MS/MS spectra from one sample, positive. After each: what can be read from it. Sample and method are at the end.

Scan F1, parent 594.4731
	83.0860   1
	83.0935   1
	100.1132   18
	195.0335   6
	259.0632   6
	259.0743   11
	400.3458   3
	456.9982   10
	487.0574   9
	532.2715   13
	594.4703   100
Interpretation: Low-mass fragments fit 100.1132 C6H14N+, 83.0860 C6H11+. RT 4.0 min.

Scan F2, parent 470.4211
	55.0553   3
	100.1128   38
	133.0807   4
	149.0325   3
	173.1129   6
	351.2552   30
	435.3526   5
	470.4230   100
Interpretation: Composition C28H56NO4+; not identified further. This scan alone may not settle the call. RT 4.3 min.

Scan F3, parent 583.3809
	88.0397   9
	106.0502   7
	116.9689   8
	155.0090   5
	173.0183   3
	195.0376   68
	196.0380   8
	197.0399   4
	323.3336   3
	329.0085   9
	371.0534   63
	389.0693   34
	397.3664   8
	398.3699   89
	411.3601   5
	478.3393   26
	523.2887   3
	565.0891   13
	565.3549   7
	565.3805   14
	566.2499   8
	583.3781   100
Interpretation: Ion formula probably C28H57NO9P+. What was isolated is the M+1 isotope of that ion. RT 3.4 min.

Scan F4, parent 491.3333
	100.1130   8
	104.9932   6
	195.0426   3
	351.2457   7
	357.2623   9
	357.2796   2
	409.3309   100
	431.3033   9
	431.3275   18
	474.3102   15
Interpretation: Mass differences fit NH3 to 474.3102. Low-mass fragments fit 100.1130 C6H14N+. RT 4.7 min.

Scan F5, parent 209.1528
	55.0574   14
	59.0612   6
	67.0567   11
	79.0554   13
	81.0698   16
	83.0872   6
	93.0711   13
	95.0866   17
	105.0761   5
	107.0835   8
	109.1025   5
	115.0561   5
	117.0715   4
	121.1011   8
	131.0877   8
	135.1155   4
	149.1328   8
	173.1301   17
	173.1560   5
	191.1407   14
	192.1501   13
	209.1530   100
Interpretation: Composition C13H21O2+; not identified further. This scan alone may not settle the call. RT 3.4 min.

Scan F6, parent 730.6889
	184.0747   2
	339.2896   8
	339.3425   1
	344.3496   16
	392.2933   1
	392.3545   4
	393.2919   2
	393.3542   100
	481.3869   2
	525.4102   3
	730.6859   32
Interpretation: Ranked ion formulas (unconfirmed): C44H92NO6+ (score 0.48, explains 64%). RT 4.7 min.

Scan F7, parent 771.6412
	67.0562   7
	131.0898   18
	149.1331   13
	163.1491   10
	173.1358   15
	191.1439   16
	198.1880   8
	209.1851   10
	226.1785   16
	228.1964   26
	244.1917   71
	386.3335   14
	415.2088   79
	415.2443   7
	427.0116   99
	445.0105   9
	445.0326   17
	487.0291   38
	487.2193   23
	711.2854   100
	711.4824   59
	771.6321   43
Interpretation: Low-mass fragments fit 163.1491 C12H19+, 149.1331 C11H17+. RT 3.2 min.

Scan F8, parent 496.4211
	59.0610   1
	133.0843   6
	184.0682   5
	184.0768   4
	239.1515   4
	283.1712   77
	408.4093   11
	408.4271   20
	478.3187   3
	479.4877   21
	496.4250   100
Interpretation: Ion formula probably C26H58NO7+. RT 4.3 min.

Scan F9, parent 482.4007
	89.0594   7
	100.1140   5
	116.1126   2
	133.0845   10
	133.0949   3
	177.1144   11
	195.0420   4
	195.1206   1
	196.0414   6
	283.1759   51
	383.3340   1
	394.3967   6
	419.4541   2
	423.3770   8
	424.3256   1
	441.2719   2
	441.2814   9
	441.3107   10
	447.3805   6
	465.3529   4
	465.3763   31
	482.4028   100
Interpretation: Mass differences fit NH3 to 465.3763. Low-mass fragments fit 89.0594 C4H9O2+. RT 5.2 min.

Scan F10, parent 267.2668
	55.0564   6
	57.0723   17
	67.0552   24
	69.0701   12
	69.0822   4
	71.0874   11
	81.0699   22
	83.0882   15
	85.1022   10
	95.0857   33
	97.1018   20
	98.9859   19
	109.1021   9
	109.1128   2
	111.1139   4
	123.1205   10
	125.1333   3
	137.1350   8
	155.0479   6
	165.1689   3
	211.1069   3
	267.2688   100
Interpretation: Composition C18H35O+; not identified further. Likely class: Fatty Acyls. This scan alone may not settle the call. (p = 0.95). RT 3.8 min.
Peak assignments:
  m/z 267.2688 C18H35O+ (precursor)
  m/z 125.1333 C9H17+ (loss of C9H18O)
  m/z 109.1021 C8H13+ (loss of C10H22O)
  m/z 97.1018 C7H13+ (loss of C11H22O)
  m/z 95.0857 C7H11+ (loss of C11H24O)
  m/z 85.1022 C6H13+ (loss of C12H22O)
  m/z 81.0699 C6H9+ (loss of C12H26O)
  m/z 69.0701 C5H9+ (loss of C13H26O)
  m/z 67.0552 C5H7+

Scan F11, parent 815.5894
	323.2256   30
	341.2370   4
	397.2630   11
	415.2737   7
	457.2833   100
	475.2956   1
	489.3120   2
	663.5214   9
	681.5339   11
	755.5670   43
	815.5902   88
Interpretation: Ion formula probably C44H84N2O9P+. This ion alone may not settle the call. (p = 0.51). RT 3.7 min.

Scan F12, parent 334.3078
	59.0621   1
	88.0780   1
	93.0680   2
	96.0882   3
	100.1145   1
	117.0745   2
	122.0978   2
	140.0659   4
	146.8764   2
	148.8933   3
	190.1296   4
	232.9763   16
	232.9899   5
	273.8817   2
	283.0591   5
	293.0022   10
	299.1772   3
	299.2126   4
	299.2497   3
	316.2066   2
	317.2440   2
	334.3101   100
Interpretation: Ion formula probably C22H40NO+. This scan alone may not settle the call. RT 4.5 min.

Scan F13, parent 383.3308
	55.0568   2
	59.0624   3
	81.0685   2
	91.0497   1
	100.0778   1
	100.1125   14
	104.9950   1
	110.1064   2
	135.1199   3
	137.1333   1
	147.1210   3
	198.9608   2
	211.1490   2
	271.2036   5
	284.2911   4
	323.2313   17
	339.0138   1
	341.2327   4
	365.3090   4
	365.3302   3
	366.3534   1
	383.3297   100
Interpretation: Ion formula probably C27H43O+. This ion alone may not settle the call. RT 3.5 min.

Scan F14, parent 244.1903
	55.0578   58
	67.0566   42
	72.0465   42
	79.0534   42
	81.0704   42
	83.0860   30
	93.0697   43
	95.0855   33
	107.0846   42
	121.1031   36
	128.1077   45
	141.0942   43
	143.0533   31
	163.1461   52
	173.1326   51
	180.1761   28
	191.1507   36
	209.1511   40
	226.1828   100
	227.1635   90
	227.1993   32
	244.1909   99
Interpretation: Composition C13H26NO3+; not identified further. This scan alone may not settle the call. RT 3.1 min.

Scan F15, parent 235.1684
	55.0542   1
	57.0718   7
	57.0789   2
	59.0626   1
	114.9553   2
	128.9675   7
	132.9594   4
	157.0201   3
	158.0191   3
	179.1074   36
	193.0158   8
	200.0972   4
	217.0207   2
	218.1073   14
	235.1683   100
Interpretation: Ion formula probably C15H23O2+. This scan alone may not settle the call. RT 4.3 min.

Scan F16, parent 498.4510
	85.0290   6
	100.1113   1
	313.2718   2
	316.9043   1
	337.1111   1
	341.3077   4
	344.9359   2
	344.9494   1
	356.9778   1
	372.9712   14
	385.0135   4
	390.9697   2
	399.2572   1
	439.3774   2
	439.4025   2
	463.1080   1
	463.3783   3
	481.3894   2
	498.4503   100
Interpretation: Ion formula probably C30H60NO4+. RT 5.2 min.

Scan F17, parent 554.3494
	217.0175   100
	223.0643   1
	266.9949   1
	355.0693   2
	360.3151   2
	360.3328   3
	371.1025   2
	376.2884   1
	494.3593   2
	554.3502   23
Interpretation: Ranked ion formulas (unconfirmed): C30H52NO6S+ (score 0.19, explains 80%). RT 4.6 min.

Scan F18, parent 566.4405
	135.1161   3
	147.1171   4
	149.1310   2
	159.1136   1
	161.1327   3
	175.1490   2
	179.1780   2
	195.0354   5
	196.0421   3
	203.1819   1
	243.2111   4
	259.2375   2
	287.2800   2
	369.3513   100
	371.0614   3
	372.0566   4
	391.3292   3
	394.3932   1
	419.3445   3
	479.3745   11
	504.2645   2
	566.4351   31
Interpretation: C33H60NO6+; most likely C33H56O6 as [M+NH4]+. No structure assigned. (p = 0.71). RT 4.2 min.
Peak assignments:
  m/z 479.3745 C29H51O5+ (loss of C4H9NO)
  m/z 369.3513 C27H45+ (loss of C6H15NO6)
  m/z 243.2111 C18H27+
  m/z 147.1171 C11H15+
Possible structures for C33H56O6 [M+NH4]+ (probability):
  cholesteryl galactoside, CC(C)CCCC(C)C1CCC2C3CC=C4CC(OC5OC(CO)C(O)C(O)C5O)CCC4(C)C3CCC12C (0.48)
  something else (0.52)

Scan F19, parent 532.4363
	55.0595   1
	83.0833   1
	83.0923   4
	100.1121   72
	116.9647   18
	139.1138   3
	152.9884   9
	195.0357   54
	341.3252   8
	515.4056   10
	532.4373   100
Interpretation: Low-mass fragments fit 100.1121 C6H14N+. Ranked ion formulas (unconfirmed): C30H62NO4S+ (score 0.30, explains 74%). RT 5.2 min.

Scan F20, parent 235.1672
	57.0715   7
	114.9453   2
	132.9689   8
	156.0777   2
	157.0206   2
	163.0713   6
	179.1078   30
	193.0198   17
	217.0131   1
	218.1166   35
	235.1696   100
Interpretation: C15H23O2+; most likely C15H22O2 as [M+H]+. No structure assigned. RT 3.5 min.

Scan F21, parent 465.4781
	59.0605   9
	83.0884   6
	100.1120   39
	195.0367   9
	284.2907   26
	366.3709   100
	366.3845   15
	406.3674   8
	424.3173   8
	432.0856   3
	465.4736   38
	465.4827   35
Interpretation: Low-mass fragments fit 100.1120 C6H14N+, 59.0605 C2H7N2+. RT 5.2 min.

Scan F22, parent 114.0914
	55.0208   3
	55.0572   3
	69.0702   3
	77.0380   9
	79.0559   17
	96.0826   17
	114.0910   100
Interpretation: Mass differences fit H2O to 96.0826, H2O + NH3 to 79.0559, CH3NO to 69.0702. Low-mass fragments fit 69.0702 C5H9+. RT 3.6 min.

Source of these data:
Sample origin: Mus musculus
Sample metadata: strain: BTBR; time: 36 weeks of age; method: QTOF positive mode; treatment: high-fat diet (54% kcal lard); genotype: ob/+ heterozygote; material: sciatic nerve
Title: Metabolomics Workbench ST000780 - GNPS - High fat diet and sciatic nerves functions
